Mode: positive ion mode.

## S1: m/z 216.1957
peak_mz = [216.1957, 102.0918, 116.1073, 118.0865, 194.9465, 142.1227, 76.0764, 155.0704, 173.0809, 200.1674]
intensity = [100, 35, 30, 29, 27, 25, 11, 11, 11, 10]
annotation = ["C12H26NO2+ (precursor)", "C5H12NO+", "C6H14NO+", "C5H12NO2+ loss of C7H14", "", "C8H16NO+ loss of C4H10O", "C3H10NO+", "", "", ""]
Result: Ion C12H26NO2+, likely [M+H]+ of C12H25NO2; structure open. Confidence 0.74. Observed at 0.6 min.

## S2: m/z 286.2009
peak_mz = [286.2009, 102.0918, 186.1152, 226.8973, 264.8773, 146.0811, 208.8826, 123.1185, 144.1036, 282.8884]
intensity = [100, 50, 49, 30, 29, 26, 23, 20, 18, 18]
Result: Tentative composition C15H28NO4+. Much of the strong signal is not assigned to this ion. Observed at 0.7 min.

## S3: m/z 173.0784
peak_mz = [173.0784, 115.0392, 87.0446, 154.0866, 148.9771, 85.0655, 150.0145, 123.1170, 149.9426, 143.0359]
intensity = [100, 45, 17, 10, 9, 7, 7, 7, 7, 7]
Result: Tentative composition C6H14NaO4+. The call may need more than this one scan. Observed at 0.8 min.

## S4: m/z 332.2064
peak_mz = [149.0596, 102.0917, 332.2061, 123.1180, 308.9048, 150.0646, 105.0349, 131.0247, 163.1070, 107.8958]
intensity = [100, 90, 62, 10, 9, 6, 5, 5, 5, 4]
annotation = ["C9H9O2+", "C5H12NO+", "C16H30NO6+ (precursor)", "", "", "", "", "", "", ""]
Result: Tentative composition C16H30NO6+. The call may need more than this one scan. Confidence 0.58. Observed at 0.8 min.

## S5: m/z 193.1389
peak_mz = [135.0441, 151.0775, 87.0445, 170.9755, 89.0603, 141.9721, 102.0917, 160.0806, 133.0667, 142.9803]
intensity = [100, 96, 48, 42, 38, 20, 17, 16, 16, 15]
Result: Small ions: 102.0917 C5H12NO+. Formula: undetermined. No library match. Observed at 1.2 min.

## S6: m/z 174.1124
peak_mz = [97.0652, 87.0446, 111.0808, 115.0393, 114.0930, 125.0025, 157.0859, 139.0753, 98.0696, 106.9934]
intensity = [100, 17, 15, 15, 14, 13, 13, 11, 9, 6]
annotation = ["C6H9O+ loss of C2H7NO2", "C4H7O2+ loss of C4H9NO", "C7H11O+ loss of CH5NO2", "C5H7O3+ loss of C3H9N", "", "", "C8H13O3+ loss of NH3", "C8H11O2+ loss of H2O + NH3", "", ""]
Result: Ion C8H16NO3+, likely [M+NH4]+ of C8H12O3; structure open. Confidence 0.76. Observed at 1.3 min.

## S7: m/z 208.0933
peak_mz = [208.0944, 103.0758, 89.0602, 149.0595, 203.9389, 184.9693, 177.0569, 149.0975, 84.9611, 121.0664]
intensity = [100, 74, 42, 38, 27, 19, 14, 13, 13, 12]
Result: Small ions: 103.0758 C5H11O2+, 89.0602 C4H9O2+. Possible markers: 89.0602 (polyethylene glycol unit). Formula: undetermined. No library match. Observed at 1.5 min.

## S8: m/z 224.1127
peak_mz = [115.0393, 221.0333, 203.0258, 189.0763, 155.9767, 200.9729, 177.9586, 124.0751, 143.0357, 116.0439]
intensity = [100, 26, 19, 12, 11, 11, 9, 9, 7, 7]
annotation = ["C5H7O3+", "", "", "C8H13O5+ loss of H2O + NH3", "", "", "", "C7H10NO+", "", ""]
Result: Tentative composition C8H18NO6+. Confidence 0.60. Observed at 1.6 min.

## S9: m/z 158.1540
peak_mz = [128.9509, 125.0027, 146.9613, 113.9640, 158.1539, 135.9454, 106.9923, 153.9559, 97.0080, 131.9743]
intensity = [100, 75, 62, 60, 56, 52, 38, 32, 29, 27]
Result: Tentative composition C9H20NO+. Much of the strong signal is not assigned to this ion. Observed at 1.6 min.

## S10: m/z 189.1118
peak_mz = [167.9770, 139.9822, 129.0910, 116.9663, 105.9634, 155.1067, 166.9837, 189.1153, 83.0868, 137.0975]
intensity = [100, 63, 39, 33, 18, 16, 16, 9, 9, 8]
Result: Tentative composition C9H17O4+. Much of the strong signal is not assigned to this ion. Observed at 2.0 min.

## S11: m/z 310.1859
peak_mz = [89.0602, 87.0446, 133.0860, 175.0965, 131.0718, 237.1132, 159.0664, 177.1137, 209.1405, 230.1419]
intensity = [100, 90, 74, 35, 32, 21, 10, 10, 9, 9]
annotation = ["C4H9O2+", "C4H7O2+", "C6H13O3+", "C8H15O4+", "", "", "C7H11O4+", "", "", ""]
Result: Tentative composition C13H28NO7+. Confidence 0.71. Observed at 2.1 min.

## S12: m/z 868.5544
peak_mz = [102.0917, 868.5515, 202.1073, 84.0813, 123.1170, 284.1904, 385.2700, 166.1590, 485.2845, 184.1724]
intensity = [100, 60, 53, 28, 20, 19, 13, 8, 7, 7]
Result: Small ions: 166.1590 C11H20N+, 102.0917 C5H12NO+, 84.0813 C5H10N+. Possible markers: 84.0813 (lysine or pipecolate immonium). Formula: undetermined. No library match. Observed at 2.3 min.

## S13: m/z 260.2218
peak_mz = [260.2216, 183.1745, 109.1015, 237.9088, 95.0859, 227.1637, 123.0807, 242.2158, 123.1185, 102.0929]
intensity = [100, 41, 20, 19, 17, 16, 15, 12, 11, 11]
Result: The ion is C14H30NO3+. Observed at 2.5 min.

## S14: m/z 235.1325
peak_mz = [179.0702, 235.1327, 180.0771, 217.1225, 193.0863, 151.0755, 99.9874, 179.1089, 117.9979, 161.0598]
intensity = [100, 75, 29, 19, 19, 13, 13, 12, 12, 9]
annotation = ["C10H11O3+ loss of C4H8", "C14H19O3+ (precursor)", "", "C14H17O2+ loss of H2O", "C11H13O3+ loss of C3H6", "C9H11O2+ loss of C5H8O", "", "", "", "C10H9O2+ loss of C4H10O"]
Result: Tentative composition C14H19O3+. Confidence 0.63. Observed at 2.8 min.

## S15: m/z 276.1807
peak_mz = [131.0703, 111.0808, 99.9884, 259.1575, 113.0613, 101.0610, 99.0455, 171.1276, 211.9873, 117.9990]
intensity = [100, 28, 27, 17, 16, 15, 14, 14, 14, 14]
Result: Tentative composition C13H26NO5+. Another ion of the same compound would help confirm this. Observed at 2.9 min.

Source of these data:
Listed for the study as a whole: Homo sapiens, environmental samples
Acquired on: Orbitrap (Q-Exactive)
Preparation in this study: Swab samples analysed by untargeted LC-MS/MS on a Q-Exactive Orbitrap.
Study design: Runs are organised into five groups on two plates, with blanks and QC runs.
Material: swab
